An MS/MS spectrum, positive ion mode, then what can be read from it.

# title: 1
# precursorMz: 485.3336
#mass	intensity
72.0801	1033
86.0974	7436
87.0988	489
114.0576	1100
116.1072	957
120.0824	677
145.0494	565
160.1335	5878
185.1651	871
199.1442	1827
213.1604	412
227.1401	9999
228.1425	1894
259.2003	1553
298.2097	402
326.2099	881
By mass alone: 160.1335 C8H18NO2+, 116.1072 C6H14NO+. tR 5.1 min.

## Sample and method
Source given for the study: food metagenome
Acquired on: maXis
Preparation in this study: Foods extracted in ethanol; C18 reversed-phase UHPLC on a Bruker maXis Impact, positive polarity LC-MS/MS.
Study design: Untargeted LC-MS/MS metabolomics of simple and complex foods extracted in ethanol, part of a global food survey (plate 1). Samples were run at different dilutions alongside solvent blanks and standard mixes.
Sample metadata: extract: ethanol; method: C18 RP-UHPLC, positive mode, maXis Impact; dose: 1x dilution; material: food
Study: FOOD Project - Plate 1
Accession: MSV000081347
